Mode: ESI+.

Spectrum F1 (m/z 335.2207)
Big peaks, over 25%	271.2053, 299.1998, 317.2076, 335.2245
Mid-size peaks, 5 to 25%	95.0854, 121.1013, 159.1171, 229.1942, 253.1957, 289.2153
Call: Precursor loses 2 H2O to 299.1998, CH2O2 to 289.2153, CH2O2 + H2O to 271.2053. By mass alone: 159.1171 C12H15+, 121.1013 C9H13+, 95.0854 C7H11+. Retention time: 763 s.

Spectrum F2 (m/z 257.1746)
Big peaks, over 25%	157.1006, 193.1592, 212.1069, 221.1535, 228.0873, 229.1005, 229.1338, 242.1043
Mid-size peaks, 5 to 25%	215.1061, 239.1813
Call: Ion formula probably C14H25O4+. Retention time: 731 s.

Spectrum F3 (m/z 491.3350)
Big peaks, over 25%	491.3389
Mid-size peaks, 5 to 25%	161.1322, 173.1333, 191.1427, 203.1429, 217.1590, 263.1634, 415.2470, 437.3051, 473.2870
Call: Ion formula probably C29H47O6+. This scan alone may not settle the call. Estimated probability 0.75. Retention time: 731 s.

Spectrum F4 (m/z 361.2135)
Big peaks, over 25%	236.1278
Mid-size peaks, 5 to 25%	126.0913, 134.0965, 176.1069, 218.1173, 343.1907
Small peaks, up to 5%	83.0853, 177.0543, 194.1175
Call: By mass alone: 134.0965 C9H12N+, 126.0913 C7H12NO+. Retention time: 747 s.

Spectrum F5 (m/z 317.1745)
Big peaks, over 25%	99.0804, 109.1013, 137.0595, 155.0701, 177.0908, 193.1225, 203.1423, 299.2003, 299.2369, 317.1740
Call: Fragments: 203.1423 C14H19O+, 193.1225 C12H17O2+, 177.0908 C11H13O2+, 155.0701 C8H11O3+, 137.0595 C8H9O2+, 99.0804 C6H11O+. C19H25O4+; most likely C19H24O4 as [M+H]+. No structure assigned. Estimated probability 0.81. Retention time: 750 s.

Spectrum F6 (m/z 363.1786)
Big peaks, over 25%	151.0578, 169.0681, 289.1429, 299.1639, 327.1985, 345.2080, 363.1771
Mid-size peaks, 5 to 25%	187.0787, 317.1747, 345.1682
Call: Precursor loses H2O to 345.1682, CH2O2 + H2O to 299.1639. Retention time: 784 s.

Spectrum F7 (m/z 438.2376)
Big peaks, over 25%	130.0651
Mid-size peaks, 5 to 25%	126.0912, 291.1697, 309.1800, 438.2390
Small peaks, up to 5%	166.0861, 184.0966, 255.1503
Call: C25H32N3O4+; most likely C25H31N3O4 as [M+H]+. No structure assigned. Estimated probability 0.74. Retention time: 766 s.

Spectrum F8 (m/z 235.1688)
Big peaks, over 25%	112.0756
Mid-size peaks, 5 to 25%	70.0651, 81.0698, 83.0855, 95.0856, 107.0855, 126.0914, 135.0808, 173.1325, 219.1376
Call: Ion formula probably C15H23O2+. Much of the strong signal is not assigned to this ion. Retention time: 749 s.

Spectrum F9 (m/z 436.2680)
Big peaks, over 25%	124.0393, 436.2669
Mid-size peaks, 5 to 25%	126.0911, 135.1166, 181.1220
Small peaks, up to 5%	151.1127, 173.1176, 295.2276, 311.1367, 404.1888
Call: Ranked ion formulas (unconfirmed): C24H38NO6+, score 0.43. By mass alone: 135.1166 C10H15+, 126.0911 C7H12NO+, 124.0393 C6H6NO2+. Retention time: 732 s.

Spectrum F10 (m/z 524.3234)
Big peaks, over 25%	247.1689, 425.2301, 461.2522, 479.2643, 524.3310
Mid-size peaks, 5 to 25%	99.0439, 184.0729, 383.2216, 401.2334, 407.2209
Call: By mass alone: 99.0439 C5H7O2+. Retention time: 739 s.

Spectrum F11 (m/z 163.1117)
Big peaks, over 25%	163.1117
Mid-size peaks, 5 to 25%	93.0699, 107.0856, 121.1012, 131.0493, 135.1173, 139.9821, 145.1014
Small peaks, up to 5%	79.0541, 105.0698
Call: Fragment formulas: 145.1014 C11H13+, 107.0856 C8H11+, 93.0699 C7H9+. Composition C11H15O+; not identified further. Estimated probability 1.00. Retention time: 762 s.

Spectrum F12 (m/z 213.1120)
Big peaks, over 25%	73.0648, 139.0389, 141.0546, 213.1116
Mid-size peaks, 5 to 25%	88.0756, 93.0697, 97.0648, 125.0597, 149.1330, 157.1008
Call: C11H17O4+; most likely C11H16O4 as [M+H]+. No structure assigned. Estimated probability 0.81. Retention time: 794 s.

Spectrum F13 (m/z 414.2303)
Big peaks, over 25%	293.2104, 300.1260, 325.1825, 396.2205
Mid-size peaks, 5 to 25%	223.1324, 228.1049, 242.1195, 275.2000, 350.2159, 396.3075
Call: Assigned ions: 396.2205 C21H34NO4S+, 325.1825 C18H29O3S+, 300.1260 C14H22NO4S+, 293.2104 C18H29O3+, 275.2000 C18H27O2+, 228.1049 C11H18NO2S+. C21H36NO5S+; most likely C21H35NO5S as [M+H]+. No structure assigned. Estimated probability 0.72. Retention time: 778 s.

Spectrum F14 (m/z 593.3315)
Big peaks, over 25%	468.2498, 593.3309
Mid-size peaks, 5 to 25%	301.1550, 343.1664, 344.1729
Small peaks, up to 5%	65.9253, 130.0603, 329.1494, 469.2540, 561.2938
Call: Assigned ions: 468.2498 C26H34N3O5+, 329.1494 C18H21N2O4+, 301.1550 C17H21N2O3+, 130.0603 C4H8N3O2+. C33H45N4O6+; most likely C33H44N4O6 as [M+H]+. No structure assigned. Estimated probability 0.83. Retention time: 757 s.
Candidates for C33H44N4O6 [M+H]+, with the chance of each: CCC1=C(C)C(Cc2[nH]c(C=C3N=C(CC4NC(=O)C(C)C4CC)C(C)=C3CCC(=O)O)c(CCC(=O)O)c2C)NC1=O (in silico), p=0.16; none of these, p=0.84

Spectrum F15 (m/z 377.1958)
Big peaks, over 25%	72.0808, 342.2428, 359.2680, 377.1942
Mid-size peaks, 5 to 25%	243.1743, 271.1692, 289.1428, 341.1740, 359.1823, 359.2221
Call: Ion formula probably C21H29O6+. Retention time: 757 s.

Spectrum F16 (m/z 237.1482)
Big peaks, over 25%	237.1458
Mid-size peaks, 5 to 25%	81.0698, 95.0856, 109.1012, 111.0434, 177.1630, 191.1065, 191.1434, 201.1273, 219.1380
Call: Precursor loses H2O to 219.1380, 2 H2O to 201.1273, CH2O2 to 191.1434, C2H6O to 191.1065. By mass alone: 109.1012 C8H13+, 95.0856 C7H11+, 81.0698 C6H9+. Retention time: 791 s.

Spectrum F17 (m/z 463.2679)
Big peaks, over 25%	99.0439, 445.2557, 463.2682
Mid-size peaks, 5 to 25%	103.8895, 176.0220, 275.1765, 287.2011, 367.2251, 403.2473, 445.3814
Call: Composition C26H39O7+; not identified further. This scan alone may not settle the call. Retention time: 783 s.

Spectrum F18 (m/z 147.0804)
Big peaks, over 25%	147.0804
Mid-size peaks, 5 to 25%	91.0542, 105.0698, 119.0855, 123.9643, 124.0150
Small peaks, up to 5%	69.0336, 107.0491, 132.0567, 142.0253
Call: Composition C10H11O+; not identified further. Estimated probability 1.00. Retention time: 771 s.
Candidates for C10H12O2 [M+H-H2O]+, with the chance of each: 4-Isopropylbenzoic acid, CC(C)c1ccc(C(=O)O)cc1, p=0.05; Thymoquinone, CC1=CC(=O)C(C(C)C)=CC1=O, p=0.03; 2,4,6-trimethylbenzoic acid, Cc1cc(C)c(C(=O)O)c(C)c1, p=0.03; none of these, p=0.89

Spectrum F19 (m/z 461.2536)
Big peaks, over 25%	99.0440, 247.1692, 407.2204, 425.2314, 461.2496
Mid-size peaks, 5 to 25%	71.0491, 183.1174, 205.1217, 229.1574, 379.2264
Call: Ion formula probably C26H37O7+. Estimated probability 0.83. Retention time: 742 s.

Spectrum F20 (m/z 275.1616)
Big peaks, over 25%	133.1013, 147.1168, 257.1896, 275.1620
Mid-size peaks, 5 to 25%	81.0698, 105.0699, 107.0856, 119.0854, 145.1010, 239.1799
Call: Composition C15H24NaO3+; not identified further. This ion alone may not settle the call. Estimated probability 0.96. Retention time: 770 s.

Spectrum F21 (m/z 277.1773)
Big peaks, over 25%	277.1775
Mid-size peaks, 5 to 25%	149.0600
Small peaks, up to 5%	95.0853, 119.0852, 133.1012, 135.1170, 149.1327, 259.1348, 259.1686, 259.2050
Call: Ion formula probably C15H26NaO3+. Estimated probability 0.50. Retention time: 736 s.

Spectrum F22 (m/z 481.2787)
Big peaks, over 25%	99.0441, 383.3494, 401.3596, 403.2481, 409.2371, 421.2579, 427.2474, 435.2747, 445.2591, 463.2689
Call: C26H41O8+; most likely C26H40O8 as [M+H]+. No structure assigned. Estimated probability 0.81. Retention time: 747 s.

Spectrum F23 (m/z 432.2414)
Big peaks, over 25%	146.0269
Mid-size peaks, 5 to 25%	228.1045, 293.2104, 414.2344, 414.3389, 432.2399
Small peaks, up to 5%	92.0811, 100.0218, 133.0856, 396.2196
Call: Ion formula probably C21H38NO6S+. This scan alone may not settle the call. Estimated probability 0.67. Retention time: 776 s.
Candidates for C21H37NO6S [M+H]+, with the chance of each: CCCCCC(O)C(C=CC(=O)CCCCCCCC(=O)O)SCC(N)C(=O)O (in silico), p=0.08; CCCCCC1OC1C(CC(=O)CCCCCCCC(=O)O)SCC(N)C(=O)O (in silico), p=0.04; none of these, p=0.88

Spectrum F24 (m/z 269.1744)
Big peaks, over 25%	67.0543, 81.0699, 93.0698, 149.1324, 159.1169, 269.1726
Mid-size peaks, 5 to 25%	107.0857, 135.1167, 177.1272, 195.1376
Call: Ranked ion formulas (unconfirmed): C15H25O4+, score 0.88. By mass alone: 149.1324 C11H17+, 81.0699 C6H9+, 67.0543 C5H7+. Retention time: 776 s.

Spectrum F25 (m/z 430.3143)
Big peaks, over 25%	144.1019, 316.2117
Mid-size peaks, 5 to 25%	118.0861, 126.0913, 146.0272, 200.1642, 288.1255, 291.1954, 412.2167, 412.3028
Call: Ranked ion formulas (unconfirmed): C23H44NO6+, score 0.72. If right, neutral C23H43NO6, [M+H]+. Assuming C23H44NO6+: fragment formulas: 316.2117 C16H30NO5+, 144.1019 C7H14NO2+, 126.0913 C7H12NO+, 118.0861 C5H12NO2+. Precursor loses H2O to 412.3028. Retention time: 734 s.

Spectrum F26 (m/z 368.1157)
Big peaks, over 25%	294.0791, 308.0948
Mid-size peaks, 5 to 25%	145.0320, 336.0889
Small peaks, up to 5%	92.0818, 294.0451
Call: Ranked ion formulas (unconfirmed): C20H19ClN3O2+, score 0.70. If right, neutral C20H18ClN3O2, [M+H]+. Assuming C20H19ClN3O2+: peaks explained: 336.0889 C19H15ClN3O+, 308.0948 C18H15ClN3+, 294.0791 C17H13ClN3+. Precursor loses CH4O to 336.0889, C2H4O2 to 308.0948. Retention time: 778 s.

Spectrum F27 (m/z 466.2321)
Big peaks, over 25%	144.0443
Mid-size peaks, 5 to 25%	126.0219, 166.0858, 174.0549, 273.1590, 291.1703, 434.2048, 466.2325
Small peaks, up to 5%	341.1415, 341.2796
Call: Not annotated. Retention time: 767 s.

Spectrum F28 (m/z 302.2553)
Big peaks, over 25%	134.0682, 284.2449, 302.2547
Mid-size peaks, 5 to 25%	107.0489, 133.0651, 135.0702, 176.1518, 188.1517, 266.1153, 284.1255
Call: Composition C21H33O+; not identified further. The selected precursor is its M+1 isotope peak. Retention time: 790 s.

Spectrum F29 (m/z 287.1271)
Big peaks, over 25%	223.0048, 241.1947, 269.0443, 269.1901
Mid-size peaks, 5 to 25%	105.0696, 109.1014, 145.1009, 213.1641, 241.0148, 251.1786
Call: Ion formula probably C17H19O4+. This scan alone may not settle the call. Retention time: 760 s.

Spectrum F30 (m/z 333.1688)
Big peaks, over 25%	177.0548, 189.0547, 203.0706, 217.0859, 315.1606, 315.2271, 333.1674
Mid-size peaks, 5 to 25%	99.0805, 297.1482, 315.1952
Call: Ion formula probably C19H25O5+. Estimated probability 0.63. Retention time: 787 s.

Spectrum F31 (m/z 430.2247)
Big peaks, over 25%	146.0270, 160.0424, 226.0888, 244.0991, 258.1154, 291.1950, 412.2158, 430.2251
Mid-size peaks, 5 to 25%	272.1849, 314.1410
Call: Ion formula probably C21H36NO6S+. This scan alone may not settle the call. Estimated probability 0.67. Retention time: 746 s.

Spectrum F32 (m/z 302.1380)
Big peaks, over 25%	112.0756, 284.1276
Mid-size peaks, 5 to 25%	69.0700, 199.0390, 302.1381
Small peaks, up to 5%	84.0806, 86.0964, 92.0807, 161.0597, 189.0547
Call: Main product ions: 284.1276 C17H18NO3+, 112.0756 C6H10NO+. [M+H]+ of C17H19NO4; a weak lead is O=C(C1OC1C=Cc1ccc2c(c1)OCO2)N1CCCCC1 or something close to it. Class: Benzodioxoles. Estimated probability 0.65. Retention time: 767 s.
Candidates for C17H19NO4 [M+H]+, with the chance of each: O=C(C1OC1C=Cc1ccc2c(c1)OCO2)N1CCCCC1, p=0.47; none of these, p=0.53

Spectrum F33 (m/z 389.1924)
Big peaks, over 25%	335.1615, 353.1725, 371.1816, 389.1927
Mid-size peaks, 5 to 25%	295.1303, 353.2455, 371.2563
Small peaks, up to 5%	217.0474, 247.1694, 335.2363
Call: Ion formula probably C20H30NaO6+. The call may need more than this one scan. Estimated probability 0.53. Retention time: 749 s.

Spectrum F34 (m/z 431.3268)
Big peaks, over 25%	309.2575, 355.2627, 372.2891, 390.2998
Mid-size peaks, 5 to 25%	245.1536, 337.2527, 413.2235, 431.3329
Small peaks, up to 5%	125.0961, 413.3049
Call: Ranked ion formulas (unconfirmed): C26H43N2O3+, score 0.68. If right, neutral C26H42N2O3, [M+H]+. Retention time: 745 s.

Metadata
Organism: Homo sapiens
Extract: wet
Treatment: vegan diet
Material: stool
Method: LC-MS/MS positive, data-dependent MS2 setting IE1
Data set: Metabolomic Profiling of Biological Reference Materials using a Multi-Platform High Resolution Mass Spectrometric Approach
